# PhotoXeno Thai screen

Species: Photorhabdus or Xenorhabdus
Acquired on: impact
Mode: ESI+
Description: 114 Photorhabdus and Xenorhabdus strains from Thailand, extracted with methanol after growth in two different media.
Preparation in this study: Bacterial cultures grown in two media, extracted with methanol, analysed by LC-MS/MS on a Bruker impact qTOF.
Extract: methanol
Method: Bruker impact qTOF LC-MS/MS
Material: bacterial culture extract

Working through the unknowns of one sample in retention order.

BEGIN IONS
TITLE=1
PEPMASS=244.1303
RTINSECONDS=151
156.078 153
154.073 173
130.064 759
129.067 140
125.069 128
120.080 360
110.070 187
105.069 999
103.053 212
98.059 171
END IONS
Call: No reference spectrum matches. Tentative formulas, best first: C15H18NO2+ 0.50. The first would be C15H17NO2 as [M+H]+. If C15H18NO2+: peaks explained: 156.078 C11H10N+, 130.064 C9H8N+, 129.067 C10H9+, 105.069 C8H9+, 103.053 C8H7+, 98.059 C5H8NO+.

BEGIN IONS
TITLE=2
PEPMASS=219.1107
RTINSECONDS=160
191.086 39
173.128 59
155.058 32
145.083 138
144.080 999 C10H10N+ (C2H5NO2 lost)
143.073 137
130.065 44 C9H8N+ (C3H7NO2 lost)
130.049 58
117.068 36
103.052 35
END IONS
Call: Ion formula probably C12H15N2O2+. A better scan would help confirm this. (p = 0.87)

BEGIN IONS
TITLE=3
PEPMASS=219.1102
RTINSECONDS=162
191.085 38
155.060 59 C10H7N2+ (C2H8O2 lost)
145.083 132
144.080 999 C10H10N+ (C2H5NO2 lost)
143.071 129
130.064 44 C9H8N+ (C3H7NO2 lost)
128.050 36
127.052 41 C10H7+ (C2H8N2O2 lost)
117.069 46 C9H9+ (C3H6N2O2 lost)
103.052 47 C8H7+ (C4H8N2O2 lost)
END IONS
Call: Ion formula probably C12H15N2O2+. A better scan would help confirm this. (p = 0.76)

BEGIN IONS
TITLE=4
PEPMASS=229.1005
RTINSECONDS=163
212.039 177
182.100 56
181.097 482 C9H13N2O2+ (CH4S lost)
158.027 109 C6H8NO2S+ (C4H9N lost)
153.101 184 C8H13N2O+ (C2H4OS lost)
126.074 73
125.070 999 C6H9N2O+ (C4H8OS lost)
108.043 69 C6H6NO+ (C4H11NOS lost)
104.051 34
98.058 53 C5H8NO+ (C5H9NOS lost)
END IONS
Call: [M+H]+ of C10H16N2O2S; a weak lead is cyclo(methionylpropyl), CSCCC1NC(=O)C2CCCN2C1=O or something close to it. (p = 0.52).
Possible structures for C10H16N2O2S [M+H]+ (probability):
- 52% cyclo(methionylpropyl), CSCCC1NC(=O)C2CCCN2C1=O
- 48% not listed

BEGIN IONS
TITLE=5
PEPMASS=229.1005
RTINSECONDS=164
212.036 133
182.100 44
181.097 408 C9H13N2O2+ (CH4S lost)
158.028 62 C6H8NO2S+ (C4H9N lost)
153.995 24
153.102 239 C8H13N2O+ (C2H4OS lost)
153.065 39
126.073 67
125.070 999 C6H9N2O+ (C4H8OS lost)
108.043 28
END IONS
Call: [M+H]+ of C10H16N2O2S; a weak lead is cyclo(methionylpropyl), CSCCC1NC(=O)C2CCCN2C1=O or something close to it. (p = 0.53).
Possible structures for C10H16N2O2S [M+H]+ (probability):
- 53% cyclo(methionylpropyl), CSCCC1NC(=O)C2CCCN2C1=O
- 47% not listed

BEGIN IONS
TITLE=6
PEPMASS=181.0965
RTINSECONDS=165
181.095 179 precursor
148.062 141
127.974 131
125.070 415 C6H9N2O+ (C3H4O lost)
120.079 254
115.052 230
105.032 338 C7H5O+ (C2H8N2O lost)
103.052 128 C8H7+ (CH6N2O2 lost)
97.967 999
95.059 161 C5H7N2+ (C4H6O2 lost)
END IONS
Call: Ion formula probably C9H13N2O2+. A better scan would help confirm this. (p = 0.80)

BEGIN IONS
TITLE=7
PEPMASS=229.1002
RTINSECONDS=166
212.037 78
182.100 53
181.097 490 C9H13N2O2+ (CH4S lost)
158.027 42 C6H8NO2S+ (C4H9N lost)
153.101 166 C8H13N2O+ (C2H4OS lost)
153.066 38
126.073 46
125.070 999 C6H9N2O+ (C4H8OS lost)
108.043 25
98.058 24
END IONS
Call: [M+H]+ of C10H16N2O2S; a weak lead is cyclo(methionylpropyl), CSCCC1NC(=O)C2CCCN2C1=O or something close to it. (p = 0.56).
Possible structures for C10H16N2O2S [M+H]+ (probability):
- 56% cyclo(methionylpropyl), CSCCC1NC(=O)C2CCCN2C1=O
- 44% not listed

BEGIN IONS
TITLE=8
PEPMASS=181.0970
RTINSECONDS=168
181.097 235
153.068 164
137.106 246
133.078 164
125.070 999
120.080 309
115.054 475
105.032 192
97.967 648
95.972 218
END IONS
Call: Ion formula probably C9H13N2O2+. A better scan would help confirm this.

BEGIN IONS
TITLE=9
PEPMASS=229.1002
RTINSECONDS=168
212.037 52
182.100 44
181.097 399 C9H13N2O2+ (CH4S lost)
158.027 41 C6H8NO2S+ (C4H9N lost)
153.101 189 C8H13N2O+ (C2H4OS lost)
153.065 39
126.072 27
125.070 999 C6H9N2O+ (C4H8OS lost)
98.058 25
97.074 28
END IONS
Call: [M+H]+ of C10H16N2O2S; a weak lead is cyclo(methionylpropyl), CSCCC1NC(=O)C2CCCN2C1=O or something close to it. (p = 0.56).
Possible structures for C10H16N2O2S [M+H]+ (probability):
- 56% cyclo(methionylpropyl), CSCCC1NC(=O)C2CCCN2C1=O
- 44% not listed

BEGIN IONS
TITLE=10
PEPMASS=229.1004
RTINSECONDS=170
212.036 57
182.100 63
181.097 525 C9H13N2O2+ (CH4S lost)
158.027 30
153.101 207 C8H13N2O+ (C2H4OS lost)
153.065 42 C7H9N2O2+ (C3H8S lost)
126.073 75
125.070 999 C6H9N2O+ (C4H8OS lost)
108.043 28
98.059 27
END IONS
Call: [M+H]+ of C10H16N2O2S; a weak lead is cyclo(methionylpropyl), CSCCC1NC(=O)C2CCCN2C1=O or something close to it. (p = 0.53).
Possible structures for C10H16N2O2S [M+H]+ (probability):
- 53% cyclo(methionylpropyl), CSCCC1NC(=O)C2CCCN2C1=O
- 47% not listed

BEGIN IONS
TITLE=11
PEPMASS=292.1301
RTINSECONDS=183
189.074 109
188.071 999 C11H10NO2+ (C3H8N2O2 lost)
170.060 124 C11H8NO+ (C3H10N2O3 lost)
159.092 201 C10H11N2+ (C4H7NO4 lost)
146.060 588 C9H8NO+ (C5H10N2O3 lost)
144.080 175 C10H10N+ (C4H8N2O4 lost)
132.080 189 C9H10N+ (C5H8N2O4 lost)
130.065 117 C9H8N+ (C5H10N2O4 lost)
120.080 146
118.064 225 C8H8N+ (C6H10N2O4 lost)
END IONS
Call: [M+H]+ of C14H17N3O4; a weak lead is NC(CO)C(=O)NC(Cc1c[nH]c2ccccc12)C(=O)O or something close to it. Likely class: Carboxylic acids and derivatives. (p = 0.66).
Possible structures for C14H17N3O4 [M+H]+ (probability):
- 66% NC(CO)C(=O)NC(Cc1c[nH]c2ccccc12)C(=O)O
- 34% not listed

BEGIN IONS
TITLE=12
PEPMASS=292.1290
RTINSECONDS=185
205.097 88 C11H13N2O2+ (C3H5NO2 lost)
189.074 121
188.071 999 C11H10NO2+ (C3H8N2O2 lost)
159.092 178 C10H11N2+ (C4H7NO4 lost)
146.059 581 C9H8NO+ (C5H10N2O3 lost)
144.080 198 C10H10N+ (C4H8N2O4 lost)
132.080 208 C9H10N+ (C5H8N2O4 lost)
130.064 152 C9H8N+ (C5H10N2O4 lost)
120.080 103
118.064 155 C8H8N+ (C6H10N2O4 lost)
END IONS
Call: [M+H]+ of C14H17N3O4; a weak lead is NC(CO)C(=O)NC(Cc1c[nH]c2ccccc12)C(=O)O or something close to it. (p = 0.67).
Possible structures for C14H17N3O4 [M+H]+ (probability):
- 67% NC(CO)C(=O)NC(Cc1c[nH]c2ccccc12)C(=O)O
- 33% not listed

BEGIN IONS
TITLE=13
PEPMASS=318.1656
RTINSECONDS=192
300.171 999
244.165 637 C11H22N3O3+ (C2H2O3 lost)
227.118 508
142.085 814 C7H12NO2+ (C6H12N2O4 lost)
130.064 600 C9H8N+ (C4H16N2O6 lost)
130.049 588 C5H8NO3+ (C8H16N2O3 lost)
129.102 543 C6H13N2O+ (C7H11NO5 lost)
125.070 604 C6H9N2O+ (C7H15NO5 lost)
120.080 685
102.054 690 C4H8NO2+
END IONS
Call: Ion formula probably C13H24N3O6+. (p = 0.52)

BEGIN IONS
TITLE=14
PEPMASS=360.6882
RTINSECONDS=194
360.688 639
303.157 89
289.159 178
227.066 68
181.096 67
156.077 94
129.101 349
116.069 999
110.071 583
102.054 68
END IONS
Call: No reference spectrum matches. Formula: undetermined. Fragments with one fitting formula: 116.069 C5H10NO2+, 102.054 C4H8NO2+.

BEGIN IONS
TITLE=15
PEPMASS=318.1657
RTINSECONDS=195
300.171 999
244.165 470 C11H22N3O3+ (C2H2O3 lost)
153.102 450 C8H13N2O+ (C5H11NO5 lost)
147.113 459 C6H15N2O2+ (C7H9NO4 lost)
142.086 554 C7H12NO2+ (C6H12N2O4 lost)
130.064 505 C9H8N+ (C4H16N2O6 lost)
130.049 440 C5H8NO3+ (C8H16N2O3 lost)
125.070 565 C6H9N2O+ (C7H15NO5 lost)
120.080 451
102.054 483 C4H8NO2+
END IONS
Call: Ion formula probably C13H24N3O6+. (p = 0.60)

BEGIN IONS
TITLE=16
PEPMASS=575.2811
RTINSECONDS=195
575.282 705 precursor
429.217 191
428.214 999
331.161 690
245.128 714
234.108 156
226.119 264
217.134 798 C13H17N2O+
126.054 145 C6H8NO2+
120.080 613
END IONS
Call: [M+H]+ of C27H38N6O8; probably NC(=O)CCC(NC(=O)C1CCCN1C(=O)C1CCCN1C(=O)C(N)Cc1ccccc1)C(=O)NC(CO)C(=O)O or a near isomer. Likely class: Polypeptides. (p = 0.76).
Possible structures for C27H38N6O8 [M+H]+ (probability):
- 76% NC(=O)CCC(NC(=O)C1CCCN1C(=O)C1CCCN1C(=O)C(N)Cc1ccccc1)C(=O)NC(CO)C(=O)O
- 24% not listed

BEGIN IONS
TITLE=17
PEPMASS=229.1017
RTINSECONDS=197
212.037 44
182.101 51
181.098 394 C9H13N2O2+ (CH4S lost)
158.096 45
153.102 195 C8H13N2O+ (C2H4OS lost)
153.065 30
143.073 32
126.073 73
125.070 999 C6H9N2O+ (C4H8OS lost)
108.043 27
END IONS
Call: [M+H]+ of C10H16N2O2S; a weak lead is cyclo(methionylpropyl), CSCCC1NC(=O)C2CCCN2C1=O or something close to it. (p = 0.53).
Possible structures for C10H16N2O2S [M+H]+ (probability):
- 53% cyclo(methionylpropyl), CSCCC1NC(=O)C2CCCN2C1=O
- 47% not listed

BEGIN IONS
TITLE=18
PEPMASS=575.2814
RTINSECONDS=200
575.282 684 precursor
429.217 215
428.215 999
331.161 667
245.129 737
234.108 135
226.118 287 C10H16N3O3+
218.137 145
217.133 922 C13H17N2O+
120.080 599
END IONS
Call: [M+H]+ of C27H38N6O8; probably NC(=O)CCC(NC(=O)C1CCCN1C(=O)C1CCCN1C(=O)C(N)Cc1ccccc1)C(=O)NC(CO)C(=O)O or a near isomer. Likely class: Polypeptides. (p = 0.76).
Possible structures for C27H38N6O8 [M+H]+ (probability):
- 76% NC(=O)CCC(NC(=O)C1CCCN1C(=O)C1CCCN1C(=O)C(N)Cc1ccccc1)C(=O)NC(CO)C(=O)O
- 24% not listed

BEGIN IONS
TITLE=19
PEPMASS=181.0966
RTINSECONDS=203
181.097 761 precursor
153.102 76 C8H13N2O+ (CO lost)
135.091 112 C8H11N2+ (CH2O2 lost)
126.073 83
125.070 999 C6H9N2O+ (C3H4O lost)
114.090 68 C6H12NO+ (C3HNO lost)
113.033 95 C4H5N2O2+ (C5H8 lost)
112.111 197
98.058 84 C5H8NO+ (C4H5NO lost)
97.967 104
END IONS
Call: Ion formula probably C9H13N2O2+. A better scan would help confirm this. (p = 0.80)

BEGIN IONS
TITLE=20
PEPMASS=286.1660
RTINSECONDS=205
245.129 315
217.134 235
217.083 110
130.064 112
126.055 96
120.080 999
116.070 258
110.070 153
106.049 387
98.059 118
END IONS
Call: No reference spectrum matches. Formula: undetermined. Fragments with one fitting formula: 116.070 C5H10NO2+, 106.049 C3H8NO3+.

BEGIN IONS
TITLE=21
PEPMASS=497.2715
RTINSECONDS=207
497.272 53 precursor
268.166 33
240.170 45
231.116 87
230.114 999
213.087 98
156.083 35
155.081 370 C7H11N2O2+
133.060 40 C4H9N2O3+
127.086 237 C6H11N2O+
END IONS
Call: [M+H]+ of C22H36N6O7; a weak lead is CCC(C)C(NC(=O)C1CCCN1C(=O)CN)C(=O)N1CCCC1C(=O)NC(CC(N)=O)C(=O)O or something close to it. Likely class: Polypeptides. (p = 0.52).
Possible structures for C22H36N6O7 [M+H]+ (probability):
- 30% CCC(C)C(NC(=O)C1CCCN1C(=O)CN)C(=O)N1CCCC1C(=O)NC(CC(N)=O)C(=O)O
- 10% CC(C)CC(NC(=O)C1CCCN1C(=O)CN)C(=O)N1CCCC1C(=O)NC(CC(N)=O)C(=O)O (in silico)
- 60% not listed

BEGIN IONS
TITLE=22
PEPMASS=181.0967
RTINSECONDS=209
181.097 742 precursor
153.102 119 C8H13N2O+ (CO lost)
135.091 183 C8H11N2+ (CH2O2 lost)
125.070 999 C6H9N2O+ (C3H4O lost)
122.083 61
121.075 71 C7H9N2+ (C2H4O2 lost)
114.090 75 C6H12NO+ (C3HNO lost)
113.033 119 C4H5N2O2+ (C5H8 lost)
112.111 169
97.967 87
END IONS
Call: Ion formula probably C9H13N2O2+. (p = 0.80)

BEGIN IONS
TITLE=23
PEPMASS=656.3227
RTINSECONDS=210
656.324 839 precursor
569.292 213 C25H41N6O9+ (C3H5NO2 lost)
524.272 280 C24H38N5O8+ (C4H8N2O3 lost)
472.241 226
411.187 350
282.145 156
227.103 328
215.139 120
185.092 741 C8H13N2O3+
157.097 999 C7H13N2O2+
END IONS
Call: [M+H]+ of C28H45N7O11; a weak lead is CCC(C)C(NC(=O)C(CCC(=O)O)NC(=O)C1CCCN1C(=O)C1CCCN1C(=O)C(N)CO)C(=O)NC(CC(N)=O)C(=O)O or something close to it. (p = 0.51).
Possible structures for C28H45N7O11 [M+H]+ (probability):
- 28% CCC(C)C(NC(=O)C(CCC(=O)O)NC(=O)C1CCCN1C(=O)C1CCCN1C(=O)C(N)CO)C(=O)NC(CC(N)=O)C(=O)O
- 72% not listed

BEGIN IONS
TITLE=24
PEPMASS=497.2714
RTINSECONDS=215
497.273 46 precursor
268.166 40
240.170 36
231.116 91
230.114 999
213.087 78
156.084 32
155.081 339 C7H11N2O2+
133.060 50 C4H9N2O3+
127.086 223 C6H11N2O+
END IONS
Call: [M+H]+ of C22H36N6O7; a weak lead is CCC(C)C(NC(=O)C1CCCN1C(=O)CN)C(=O)N1CCCC1C(=O)NC(CC(N)=O)C(=O)O or something close to it. Likely class: Polypeptides. (p = 0.52).
Possible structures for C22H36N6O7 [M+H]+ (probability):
- 30% CCC(C)C(NC(=O)C1CCCN1C(=O)CN)C(=O)N1CCCC1C(=O)NC(CC(N)=O)C(=O)O
- 10% CC(C)CC(NC(=O)C1CCCN1C(=O)CN)C(=O)N1CCCC1C(=O)NC(CC(N)=O)C(=O)O (in silico)
- 60% not listed

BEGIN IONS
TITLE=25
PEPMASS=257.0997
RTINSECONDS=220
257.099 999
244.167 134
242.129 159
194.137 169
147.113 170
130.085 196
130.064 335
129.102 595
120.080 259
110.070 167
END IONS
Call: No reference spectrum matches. Formula: undetermined.

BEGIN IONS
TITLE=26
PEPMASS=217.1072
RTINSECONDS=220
217.107 47 precursor
173.081 208 C8H13O4+ (C2H4O lost)
156.074 64
155.070 535 C8H11O3+ (C2H6O2 lost)
127.075 115 C7H11O2+ (C3H6O3 lost)
113.059 145 C6H9O2+ (C4H8O3 lost)
112.047 68
111.043 999 C6H7O2+ (C4H10O3 lost)
101.059 206 C5H9O2+ (C5H8O3 lost)
99.042 147 C5H7O2+ (C5H10O3 lost)
END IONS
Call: [M+H]+ of C10H16O5; a weak lead is Lactone G (AA-DEG), O=C1CCCCC(=O)OCCOCCO1 or something close to it. (p = 0.53).
Possible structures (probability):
- 27% Lactone G (AA-DEG), O=C1CCCCC(=O)OCCOCCO1 as [M+H]+
- 21% bis(2-hydroxyethyl) hexanedioate, O=C(CCCCC(=O)OCCO)OCCO as [M+H-H2O]+
- 52% not listed

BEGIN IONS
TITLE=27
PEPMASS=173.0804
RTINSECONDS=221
137.057 170 C8H9O2+ (2 H2O lost)
132.044 434
128.049 565
117.068 199
116.062 186
115.053 242
113.060 215 C6H9O2+ (C2H4O2 lost)
111.042 575 C6H7O2+ (C2H6O2 lost)
101.058 999 C5H9O2+ (C3H4O2 lost)
99.042 493 C5H7O2+ (C3H6O2 lost)
END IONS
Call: Ion formula probably C8H13O4+. (p = 0.86).
Possible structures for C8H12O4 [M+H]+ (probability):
- 13% Ethyl 2,4-dioxohexanoate, CCOC(=O)C(=O)CC(=O)CC
- 6% 6-ethenoxy-2,3,3a,5,6,6a-hexahydrofuro[3,2-b]furan-3-ol, C=COC1COC2C(O)COC12
- 4% 1,4,9-trioxaspiro[4.6]undecan-8-one, O=C1CCC2(CCO1)OCCO2
- 77% not listed

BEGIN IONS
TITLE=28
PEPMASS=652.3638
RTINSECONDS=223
652.365 315 precursor
641.342 166
640.840 353
634.355 157 C30H48N7O8+ (H2O lost)
339.203 179
322.176 133
314.171 999
227.139 224 C11H19N2O3+
217.119 303
208.108 134
END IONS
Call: Ion formula probably C30H50N7O9+. (p = 0.55)

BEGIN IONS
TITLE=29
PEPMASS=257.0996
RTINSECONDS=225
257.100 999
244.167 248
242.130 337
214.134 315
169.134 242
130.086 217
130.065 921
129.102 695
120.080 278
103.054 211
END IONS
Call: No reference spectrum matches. Formula: undetermined.

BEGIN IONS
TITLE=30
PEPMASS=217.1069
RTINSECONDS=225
174.084 56
173.081 303 C8H13O4+ (C2H4O lost)
156.073 180
155.069 568 C8H11O3+ (C2H6O2 lost)
127.075 133 C7H11O2+ (C3H6O3 lost)
113.059 227 C6H9O2+ (C4H8O3 lost)
112.046 106
111.043 999 C6H7O2+ (C4H10O3 lost)
101.059 416 C5H9O2+ (C5H8O3 lost)
99.043 204 C5H7O2+ (C5H10O3 lost)
END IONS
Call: [M+H]+ of C10H16O5; a weak lead is Lactone G (AA-DEG), O=C1CCCCC(=O)OCCOCCO1 or something close to it. (p = 0.53).
Possible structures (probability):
- 27% Lactone G (AA-DEG), O=C1CCCCC(=O)OCCOCCO1 as [M+H]+
- 21% bis(2-hydroxyethyl) hexanedioate, O=C(CCCCC(=O)OCCO)OCCO as [M+H-H2O]+
- 52% not listed

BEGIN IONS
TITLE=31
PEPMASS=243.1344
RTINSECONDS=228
197.128 346 C10H17N2O2+ (CH2O2 lost)
156.080 225
132.101 999 C6H14NO2+ (C5H5NO2 lost)
129.065 948 C5H9N2O2+ (C6H10O2 lost)
128.106 297 C7H14NO+ (C4H5NO3 lost)
120.080 701
110.070 243
105.069 980 C8H9+ (C3H10N2O4 lost)
103.053 836 C8H7+ (C3H12N2O4 lost)
98.059 199 C5H8NO+ (C6H11NO3 lost)
END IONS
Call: Ion C11H19N2O4+, likely [M+H]+ of C11H18N2O4; structure open. (p = 0.83).
Possible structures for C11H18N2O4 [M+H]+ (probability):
- 10% Pyroglutamylleucine, CC(C)CC(NC(=O)C1CCC(=O)N1)C(=O)O
- 5% CC(C)CC1NC(=O)C(CCC(=O)O)NC1=O
- 85% not listed

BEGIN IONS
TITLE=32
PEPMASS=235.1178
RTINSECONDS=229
173.081 485
156.074 79
155.069 528
129.054 82
127.075 88 C7H11O2+ (C2H5N4Na lost)
113.058 88
112.047 94
111.043 902 C6H7O2+ (C3H9N4Na lost)
103.053 95
101.058 999 C5H9O2+ (C4H7N4Na lost)
END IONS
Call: Ion formula probably C9H16N4NaO2+. This ion alone may not settle the call. (p = 0.56)

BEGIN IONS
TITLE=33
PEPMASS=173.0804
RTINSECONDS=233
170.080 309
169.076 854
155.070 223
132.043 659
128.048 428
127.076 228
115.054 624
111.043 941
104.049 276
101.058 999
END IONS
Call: Composition C8H13O4+; not identified further.

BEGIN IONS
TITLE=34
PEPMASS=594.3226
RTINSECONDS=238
594.324 920 precursor
365.218 759
338.227 192
337.223 992
300.155 167
252.135 491
240.171 158
230.113 755
183.149 610 C10H19N2O+
155.081 999 C7H11N2O2+
END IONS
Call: [M+H]+ of C27H43N7O8; a weak lead is CCC(C)C(NC(=O)C1CCCN1C(=O)CNC(=O)C1CCCN1)C(=O)N1CCCC1C(=O)NC(CC(N)=O)C(=O)O or something close to it. (p = 0.67).
Possible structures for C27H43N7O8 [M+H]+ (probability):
- 67% CCC(C)C(NC(=O)C1CCCN1C(=O)CNC(=O)C1CCCN1)C(=O)N1CCCC1C(=O)NC(CC(N)=O)C(=O)O
- 4% CC(C)CC(NC(=O)C1CCCN1C(=O)CNC(=O)C1CCCN1)C(=O)N1CCCC1C(=O)NC(CC(N)=O)C(=O)O (in silico)
- 29% not listed
